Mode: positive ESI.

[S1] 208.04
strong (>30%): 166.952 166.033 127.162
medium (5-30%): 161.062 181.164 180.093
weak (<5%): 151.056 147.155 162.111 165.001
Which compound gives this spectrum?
Likely inorganic or metal-containing ion. This scan alone may not settle the call. Retention time: 23.0 min.

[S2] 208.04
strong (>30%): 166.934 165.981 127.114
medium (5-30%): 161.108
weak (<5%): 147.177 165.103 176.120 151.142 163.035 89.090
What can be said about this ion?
Likely inorganic or metal-containing ion. This scan alone may not settle the call. Retention time: 23.0 min.

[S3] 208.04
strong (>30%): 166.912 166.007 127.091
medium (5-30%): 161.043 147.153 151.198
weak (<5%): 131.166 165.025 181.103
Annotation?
Likely inorganic or metal-containing ion. This scan alone may not settle the call. Retention time: 23.0 min.

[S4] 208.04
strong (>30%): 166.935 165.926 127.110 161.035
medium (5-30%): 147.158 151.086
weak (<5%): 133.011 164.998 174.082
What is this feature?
Likely inorganic or metal-containing ion. This scan alone may not settle the call. Retention time: 23.1 min.

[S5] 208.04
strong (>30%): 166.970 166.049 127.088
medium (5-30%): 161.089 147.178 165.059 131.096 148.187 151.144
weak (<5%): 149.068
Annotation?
Likely inorganic or metal-containing ion. This scan alone may not settle the call. Retention time: 23.1 min.

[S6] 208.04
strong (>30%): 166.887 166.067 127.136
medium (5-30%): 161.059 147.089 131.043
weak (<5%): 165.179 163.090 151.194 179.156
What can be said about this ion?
Likely inorganic or metal-containing ion. This scan alone may not settle the call. Retention time: 23.1 min.

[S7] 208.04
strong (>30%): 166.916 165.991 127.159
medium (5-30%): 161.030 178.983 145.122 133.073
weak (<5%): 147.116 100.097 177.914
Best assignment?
Likely inorganic or metal-containing ion. This scan alone may not settle the call. Retention time: 23.1 min.

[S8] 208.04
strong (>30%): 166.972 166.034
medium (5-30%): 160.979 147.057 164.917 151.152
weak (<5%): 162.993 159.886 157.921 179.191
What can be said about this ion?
Likely inorganic or metal-containing ion. This scan alone may not settle the call. Retention time: 23.1 min.

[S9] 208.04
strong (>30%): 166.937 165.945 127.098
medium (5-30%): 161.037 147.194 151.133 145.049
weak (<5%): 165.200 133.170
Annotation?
Likely inorganic or metal-containing ion. This scan alone may not settle the call. Retention time: 23.2 min.

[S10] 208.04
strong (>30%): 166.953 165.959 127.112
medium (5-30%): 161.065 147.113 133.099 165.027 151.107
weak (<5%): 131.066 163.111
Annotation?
Likely inorganic or metal-containing ion. This scan alone may not settle the call. Retention time: 23.2 min.

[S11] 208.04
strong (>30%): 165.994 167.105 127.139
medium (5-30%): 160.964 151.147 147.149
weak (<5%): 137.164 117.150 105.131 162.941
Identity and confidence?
Likely inorganic or metal-containing ion. This scan alone may not settle the call. Retention time: 23.2 min.

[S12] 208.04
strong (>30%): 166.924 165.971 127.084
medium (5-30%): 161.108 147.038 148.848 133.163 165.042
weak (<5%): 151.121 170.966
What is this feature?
Likely inorganic or metal-containing ion. This scan alone may not settle the call. Retention time: 23.2 min.

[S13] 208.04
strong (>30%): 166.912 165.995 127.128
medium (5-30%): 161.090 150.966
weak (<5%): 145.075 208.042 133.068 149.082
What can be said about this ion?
Likely inorganic or metal-containing ion. This scan alone may not settle the call. Retention time: 23.2 min.

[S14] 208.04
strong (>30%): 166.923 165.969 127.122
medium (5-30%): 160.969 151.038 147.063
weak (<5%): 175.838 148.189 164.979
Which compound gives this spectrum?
Likely inorganic or metal-containing ion. This scan alone may not settle the call. Retention time: 23.3 min.

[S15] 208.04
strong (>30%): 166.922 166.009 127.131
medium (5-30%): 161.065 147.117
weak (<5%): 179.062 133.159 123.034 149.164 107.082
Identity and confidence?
Likely inorganic or metal-containing ion. Retention time: 23.3 min.

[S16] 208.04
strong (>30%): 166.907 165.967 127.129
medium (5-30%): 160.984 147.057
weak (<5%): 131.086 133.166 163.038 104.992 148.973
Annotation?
Likely inorganic or metal-containing ion. This scan alone may not settle the call. Retention time: 23.3 min.

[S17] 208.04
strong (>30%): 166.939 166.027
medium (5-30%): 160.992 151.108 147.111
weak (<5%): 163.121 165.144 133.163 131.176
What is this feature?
Likely inorganic or metal-containing ion. This scan alone may not settle the call. Retention time: 23.3 min.

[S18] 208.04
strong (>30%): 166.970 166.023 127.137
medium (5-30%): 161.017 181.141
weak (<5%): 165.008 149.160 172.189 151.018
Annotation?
Likely inorganic or metal-containing ion. This scan alone may not settle the call. Retention time: 23.4 min.

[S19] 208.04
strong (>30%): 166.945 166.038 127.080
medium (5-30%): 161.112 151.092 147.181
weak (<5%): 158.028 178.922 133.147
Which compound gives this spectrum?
Likely inorganic or metal-containing ion. This scan alone may not settle the call. Retention time: 23.4 min.

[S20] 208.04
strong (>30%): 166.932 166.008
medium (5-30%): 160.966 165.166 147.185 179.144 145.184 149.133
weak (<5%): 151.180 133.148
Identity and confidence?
Likely inorganic or metal-containing ion. This scan alone may not settle the call. Retention time: 23.4 min.

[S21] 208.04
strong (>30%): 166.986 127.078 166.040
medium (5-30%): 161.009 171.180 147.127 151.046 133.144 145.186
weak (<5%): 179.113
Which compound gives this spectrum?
Likely inorganic or metal-containing ion. This scan alone may not settle the call. Retention time: 23.4 min.

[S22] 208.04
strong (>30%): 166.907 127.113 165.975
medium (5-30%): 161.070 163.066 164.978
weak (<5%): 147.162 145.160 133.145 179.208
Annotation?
Likely inorganic or metal-containing ion. This scan alone may not settle the call. Retention time: 23.4 min.

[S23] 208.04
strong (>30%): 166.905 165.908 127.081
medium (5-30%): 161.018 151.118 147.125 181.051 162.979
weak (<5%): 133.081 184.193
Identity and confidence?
Likely inorganic or metal-containing ion. This scan alone may not settle the call. Retention time: 23.5 min.

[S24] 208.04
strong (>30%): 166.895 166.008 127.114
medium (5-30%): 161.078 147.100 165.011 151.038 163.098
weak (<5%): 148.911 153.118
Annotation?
Likely inorganic or metal-containing ion. This scan alone may not settle the call. Retention time: 23.5 min.

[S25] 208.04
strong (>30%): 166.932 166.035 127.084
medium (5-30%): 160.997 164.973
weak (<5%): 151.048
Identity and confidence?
Likely inorganic or metal-containing ion. This scan alone may not settle the call. Retention time: 23.5 min.

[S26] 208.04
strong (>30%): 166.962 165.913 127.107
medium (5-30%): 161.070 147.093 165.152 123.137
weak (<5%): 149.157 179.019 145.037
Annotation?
Likely inorganic or metal-containing ion. This scan alone may not settle the call. Retention time: 23.5 min.

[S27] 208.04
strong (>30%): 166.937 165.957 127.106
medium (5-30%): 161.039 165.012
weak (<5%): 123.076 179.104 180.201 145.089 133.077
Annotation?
Likely inorganic or metal-containing ion. This scan alone may not settle the call. Retention time: 23.5 min.

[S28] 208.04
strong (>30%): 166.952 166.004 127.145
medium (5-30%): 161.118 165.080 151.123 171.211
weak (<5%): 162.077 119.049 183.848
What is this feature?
Likely inorganic or metal-containing ion. This scan alone may not settle the call. Retention time: 23.6 min.

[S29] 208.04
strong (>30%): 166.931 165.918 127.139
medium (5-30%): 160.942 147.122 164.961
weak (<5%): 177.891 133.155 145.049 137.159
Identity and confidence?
Likely inorganic or metal-containing ion. This scan alone may not settle the call. Retention time: 23.6 min.

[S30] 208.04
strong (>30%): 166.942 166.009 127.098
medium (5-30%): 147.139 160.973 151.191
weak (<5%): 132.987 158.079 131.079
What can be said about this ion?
Likely inorganic or metal-containing ion. This scan alone may not settle the call. Retention time: 23.6 min.

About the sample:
Species: Thalassiosira pseudonana
Mass spectrometer: Thermo Scientific LTQ FT Ultra
Extract: 90:10 water:acetonitrile
Method: reverse phase LC, LTQ FT Ultra, ESI positive
Title: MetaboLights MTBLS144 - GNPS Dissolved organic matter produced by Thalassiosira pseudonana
Keywords: Thalassiosira pseudonana
